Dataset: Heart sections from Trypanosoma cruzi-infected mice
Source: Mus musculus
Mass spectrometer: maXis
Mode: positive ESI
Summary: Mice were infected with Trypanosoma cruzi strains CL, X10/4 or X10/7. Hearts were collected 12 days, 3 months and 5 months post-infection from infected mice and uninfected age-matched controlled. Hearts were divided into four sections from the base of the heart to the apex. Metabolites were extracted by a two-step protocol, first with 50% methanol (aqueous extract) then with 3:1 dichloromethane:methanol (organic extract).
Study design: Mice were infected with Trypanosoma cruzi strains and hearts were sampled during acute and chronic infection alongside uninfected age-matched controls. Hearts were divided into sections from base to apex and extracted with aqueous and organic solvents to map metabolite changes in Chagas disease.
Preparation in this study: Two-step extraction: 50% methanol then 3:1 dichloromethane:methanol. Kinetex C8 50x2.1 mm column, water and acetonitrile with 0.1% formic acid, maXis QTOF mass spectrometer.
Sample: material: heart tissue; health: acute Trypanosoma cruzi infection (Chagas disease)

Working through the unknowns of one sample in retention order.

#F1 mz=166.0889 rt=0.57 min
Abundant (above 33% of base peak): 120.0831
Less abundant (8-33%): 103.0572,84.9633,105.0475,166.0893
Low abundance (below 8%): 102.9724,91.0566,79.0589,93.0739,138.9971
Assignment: Mass differences fit CH2O2 to 120.0831. Ranked ion formulas (unconfirmed): C6H16NO2S+ 0.12. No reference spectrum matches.

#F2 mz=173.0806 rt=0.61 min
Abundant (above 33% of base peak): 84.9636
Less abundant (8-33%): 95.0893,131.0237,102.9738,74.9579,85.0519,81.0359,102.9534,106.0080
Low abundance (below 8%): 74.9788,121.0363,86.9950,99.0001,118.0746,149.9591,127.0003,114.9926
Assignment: Tentative composition C8H13O4+. This scan alone may not settle the call. Much of the strong signal is not assigned to this ion.

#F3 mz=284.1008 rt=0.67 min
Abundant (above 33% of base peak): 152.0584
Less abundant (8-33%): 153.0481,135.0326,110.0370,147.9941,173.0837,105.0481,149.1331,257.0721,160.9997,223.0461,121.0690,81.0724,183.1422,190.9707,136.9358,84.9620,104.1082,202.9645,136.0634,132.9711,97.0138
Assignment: Ion C10H14N5O5+, likely [M+H]+ of C10H13N5O5; structure open. Class: Purine nucleosides.
Peak formulas, by exact mass: 223.0461 = C8H7N4O4+; 173.0837 = C9H9N4+
Possible structures for C10H13N5O5 [M+H]+ (probability): Guanosine, Nc1nc2c(ncn2C2OC(CO)C(O)C2O)c(=O)[nH]1 0.26; Nc1c2ncn(C3OC(CO)C(O)C3O)c2nc[n+]1[O-] 0.03; not listed 0.71

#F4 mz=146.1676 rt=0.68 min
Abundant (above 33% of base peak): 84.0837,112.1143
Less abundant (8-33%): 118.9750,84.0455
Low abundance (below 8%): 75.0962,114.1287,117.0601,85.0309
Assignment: Fragments with one fitting formula: 114.1287 C7H16N+. No formula scored well. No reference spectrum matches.

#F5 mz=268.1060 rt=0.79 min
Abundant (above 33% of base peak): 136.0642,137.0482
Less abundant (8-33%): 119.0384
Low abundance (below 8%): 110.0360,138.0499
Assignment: [M+H]+ of C10H13N5O4, probably Adenosine, Nc1ncnc2c1ncn2C1OC(CO)C(O)C1O. Class: Purine nucleosides.
Peak formulas, by exact mass: 110.0360 = C4H4N3O+
Possible structures for C10H13N5O4 [M+H]+ (probability): Adenosine, Nc1ncnc2c1ncn2C1OC(CO)C(O)C1O 0.83; not listed 0.17

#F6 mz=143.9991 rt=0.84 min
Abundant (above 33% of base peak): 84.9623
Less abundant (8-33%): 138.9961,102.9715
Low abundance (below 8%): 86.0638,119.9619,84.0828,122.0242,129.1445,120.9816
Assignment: Reads as inorganic or metal-containing ion.

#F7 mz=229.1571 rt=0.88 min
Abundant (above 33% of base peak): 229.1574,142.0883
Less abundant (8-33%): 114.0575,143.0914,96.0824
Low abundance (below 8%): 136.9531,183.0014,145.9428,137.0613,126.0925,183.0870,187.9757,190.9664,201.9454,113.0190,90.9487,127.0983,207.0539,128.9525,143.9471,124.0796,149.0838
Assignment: [M]+ of C11H21N2O3; best candidate, uncertain: Tmap, CC(C(=O)N1CCCC1C(=O)[O-])[N+](C)(C)C. This scan alone may not settle the call.
Peak formulas, by exact mass: 229.1574 = C11H21N2O3+ precursor; 142.0883 = C7H12NO2+; 137.0613 = C8H9O2+; 126.0925 = C7H12NO+; 96.0824 = C6H10N+
Possible structures for C11H20N2O3 [M]+ (probability): Tmap, CC(C(=O)N1CCCC1C(=O)[O-])[N+](C)(C)C 0.63; not listed 0.37

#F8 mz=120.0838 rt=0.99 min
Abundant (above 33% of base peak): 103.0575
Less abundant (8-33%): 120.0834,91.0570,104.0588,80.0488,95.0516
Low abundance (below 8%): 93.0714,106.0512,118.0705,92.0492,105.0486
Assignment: The ion is C5H14NS+. This scan alone may not settle the call.
Peak formulas, by exact mass: 120.0834 = C5H14NS+ precursor; 103.0575 = C5H11S+; 91.0570 = C4H11S+

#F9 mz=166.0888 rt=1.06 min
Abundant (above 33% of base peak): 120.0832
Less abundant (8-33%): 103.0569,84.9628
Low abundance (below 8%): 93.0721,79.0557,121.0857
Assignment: Mass differences fit CH2O2 to 120.0832. Ranked ion formulas (unconfirmed): C6H16NO2S+ 0.23. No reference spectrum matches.

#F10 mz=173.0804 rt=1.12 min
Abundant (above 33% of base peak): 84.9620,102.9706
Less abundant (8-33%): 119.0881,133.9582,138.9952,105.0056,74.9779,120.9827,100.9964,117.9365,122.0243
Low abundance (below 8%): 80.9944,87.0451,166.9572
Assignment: Reads as inorganic or metal-containing ion.

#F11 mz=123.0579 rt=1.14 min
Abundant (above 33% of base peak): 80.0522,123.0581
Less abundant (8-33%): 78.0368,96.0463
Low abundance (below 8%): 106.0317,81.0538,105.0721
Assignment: Mass differences fit HCN to 96.0463, HNCO to 80.0522, CH3NO to 78.0368. Fragments with one fitting formula: 96.0463 C5H6NO+. No formula scored well. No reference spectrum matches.

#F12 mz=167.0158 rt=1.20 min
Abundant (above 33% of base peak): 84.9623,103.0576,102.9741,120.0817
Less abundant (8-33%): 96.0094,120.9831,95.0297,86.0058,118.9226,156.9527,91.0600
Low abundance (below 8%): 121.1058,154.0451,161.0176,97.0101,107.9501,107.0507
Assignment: Reads as inorganic or metal-containing ion. This scan alone may not settle the call.

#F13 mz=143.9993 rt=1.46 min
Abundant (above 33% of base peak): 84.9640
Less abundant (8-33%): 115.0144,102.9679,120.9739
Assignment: Reads as inorganic or metal-containing ion. This scan alone may not settle the call.

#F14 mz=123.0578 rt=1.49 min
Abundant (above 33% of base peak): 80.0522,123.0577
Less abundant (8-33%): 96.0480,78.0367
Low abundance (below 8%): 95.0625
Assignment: Mass differences fit HCN to 96.0480, HNCO to 80.0522, CH3NO to 78.0367. No formula scored well. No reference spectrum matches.

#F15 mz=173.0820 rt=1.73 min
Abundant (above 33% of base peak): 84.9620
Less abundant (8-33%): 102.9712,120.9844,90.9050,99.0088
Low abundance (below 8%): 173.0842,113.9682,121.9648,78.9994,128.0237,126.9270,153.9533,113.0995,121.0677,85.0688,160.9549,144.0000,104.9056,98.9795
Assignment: Reads as inorganic or metal-containing ion. This scan alone may not settle the call.
